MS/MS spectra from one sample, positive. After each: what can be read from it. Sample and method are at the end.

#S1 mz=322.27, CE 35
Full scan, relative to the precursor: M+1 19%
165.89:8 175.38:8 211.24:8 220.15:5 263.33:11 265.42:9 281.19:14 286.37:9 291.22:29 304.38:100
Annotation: Tentative composition C20H36NO2+. This spectrum alone may not be enough to confirm it. Retention 90.7 min.

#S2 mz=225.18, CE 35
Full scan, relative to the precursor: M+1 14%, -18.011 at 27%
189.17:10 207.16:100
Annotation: Tentative composition C14H25O2+. This spectrum alone may not be enough to confirm it. Retention 90.8 min.

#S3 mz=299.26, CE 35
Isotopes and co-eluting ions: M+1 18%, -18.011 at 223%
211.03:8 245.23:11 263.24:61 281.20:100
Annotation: Tentative composition C18H35O3+. This spectrum alone may not be enough to confirm it. Retention 90.8 min.

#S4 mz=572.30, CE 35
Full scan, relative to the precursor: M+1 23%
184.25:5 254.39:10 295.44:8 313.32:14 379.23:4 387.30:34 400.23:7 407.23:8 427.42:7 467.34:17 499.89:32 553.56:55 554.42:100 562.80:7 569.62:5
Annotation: Tentative composition C28H47NO9P+. This spectrum alone may not be enough to confirm it. Retention 90.8 min.

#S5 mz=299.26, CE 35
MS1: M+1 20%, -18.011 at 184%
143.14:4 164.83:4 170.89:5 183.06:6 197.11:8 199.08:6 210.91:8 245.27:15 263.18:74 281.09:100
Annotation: Tentative composition C18H35O3+. This spectrum alone may not be enough to confirm it. Retention 90.9 min.

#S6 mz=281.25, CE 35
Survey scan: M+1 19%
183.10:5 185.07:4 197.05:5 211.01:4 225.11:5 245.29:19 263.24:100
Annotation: Tentative composition C18H33O2+. This spectrum alone may not be enough to confirm it. Confidence 0.76. Retention 90.9 min.

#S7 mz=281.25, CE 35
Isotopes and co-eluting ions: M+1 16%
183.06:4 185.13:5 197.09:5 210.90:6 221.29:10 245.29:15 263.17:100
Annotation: Tentative composition C18H33O2+. This spectrum alone may not be enough to confirm it. Retention 90.9 min.

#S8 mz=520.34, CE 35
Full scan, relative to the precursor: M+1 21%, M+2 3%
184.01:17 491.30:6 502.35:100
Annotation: Tentative composition C26H51NO7P+. This spectrum alone may not be enough to confirm it. Retention 91.0 min.

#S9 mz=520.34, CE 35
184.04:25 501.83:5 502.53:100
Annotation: Tentative composition C26H51NO7P+. This spectrum alone may not be enough to confirm it. The spectrum may be mixed. Retention 91.0 min.

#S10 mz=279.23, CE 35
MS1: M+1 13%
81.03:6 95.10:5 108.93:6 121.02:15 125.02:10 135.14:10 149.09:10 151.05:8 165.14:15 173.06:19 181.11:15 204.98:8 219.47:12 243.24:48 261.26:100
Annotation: The ion is C18H31O2+. Another ion of the same compound would help confirm this. Retention 91.1 min.

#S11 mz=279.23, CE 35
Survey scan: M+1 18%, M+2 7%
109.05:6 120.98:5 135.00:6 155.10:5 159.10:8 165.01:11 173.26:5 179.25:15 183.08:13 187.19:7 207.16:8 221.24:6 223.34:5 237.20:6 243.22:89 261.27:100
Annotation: Tentative composition C18H31O2+. Another ion of the same compound would help confirm this. Retention 91.1 min.

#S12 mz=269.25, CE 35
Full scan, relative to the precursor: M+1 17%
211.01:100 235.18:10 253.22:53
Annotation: Tentative composition C17H33O2+. This spectrum alone may not be enough to confirm it. Retention 91.1 min.

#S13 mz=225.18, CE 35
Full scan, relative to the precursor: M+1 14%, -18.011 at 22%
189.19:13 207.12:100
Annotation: Tentative composition C14H25O2+. This spectrum alone may not be enough to confirm it. Retention 91.1 min.

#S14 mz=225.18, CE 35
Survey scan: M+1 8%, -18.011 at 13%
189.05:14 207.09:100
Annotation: Tentative composition C14H25O2+. This spectrum alone may not be enough to confirm it. Retention 91.2 min.

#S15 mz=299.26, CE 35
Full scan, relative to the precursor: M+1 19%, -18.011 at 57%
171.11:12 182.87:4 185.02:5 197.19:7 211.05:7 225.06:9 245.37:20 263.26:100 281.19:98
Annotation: Tentative composition C18H35O3+. This spectrum alone may not be enough to confirm it. Retention 91.3 min.

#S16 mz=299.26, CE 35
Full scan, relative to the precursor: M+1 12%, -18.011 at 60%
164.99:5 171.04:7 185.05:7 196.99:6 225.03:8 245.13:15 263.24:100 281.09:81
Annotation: Tentative composition C18H35O3+. This spectrum alone may not be enough to confirm it. Retention 91.3 min.

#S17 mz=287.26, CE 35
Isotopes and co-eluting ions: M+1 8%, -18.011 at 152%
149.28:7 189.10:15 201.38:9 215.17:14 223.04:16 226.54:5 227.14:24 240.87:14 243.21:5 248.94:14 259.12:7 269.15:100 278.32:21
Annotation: Tentative composition C17H35O3+. This spectrum alone may not be enough to confirm it. Retention 91.3 min.

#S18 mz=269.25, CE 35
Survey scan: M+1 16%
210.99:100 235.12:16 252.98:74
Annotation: Tentative composition C17H33O2+. This spectrum alone may not be enough to confirm it. Retention 91.3 min.

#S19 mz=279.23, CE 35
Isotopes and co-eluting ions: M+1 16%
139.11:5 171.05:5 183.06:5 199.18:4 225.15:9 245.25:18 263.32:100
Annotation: The ion is C18H31O2+. Another ion of the same compound would help confirm this. Retention 91.3 min.

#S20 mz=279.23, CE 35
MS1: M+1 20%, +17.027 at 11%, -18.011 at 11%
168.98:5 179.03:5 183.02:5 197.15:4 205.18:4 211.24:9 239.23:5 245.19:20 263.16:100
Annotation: The ion is C18H31O2+. Another ion of the same compound would help confirm this. Retention 91.4 min.

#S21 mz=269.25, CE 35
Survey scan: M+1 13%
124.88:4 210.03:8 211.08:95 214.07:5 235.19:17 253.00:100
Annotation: Tentative composition C17H33O2+. This spectrum alone may not be enough to confirm it. Retention 91.4 min.

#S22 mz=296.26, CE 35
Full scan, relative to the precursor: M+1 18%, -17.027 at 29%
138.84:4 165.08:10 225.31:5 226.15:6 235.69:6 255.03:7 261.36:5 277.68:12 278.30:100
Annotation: Tentative composition C18H34NO2+. This spectrum alone may not be enough to confirm it. Retention 91.7 min.

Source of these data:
Listed for the study as a whole: food metagenome, blank sample
Mass spectrometer: LTQ-FT (Thermo Fisher Scientific)
Sample metadata: organism: food metagenome; food: Cheese (Parmesan)
Dataset: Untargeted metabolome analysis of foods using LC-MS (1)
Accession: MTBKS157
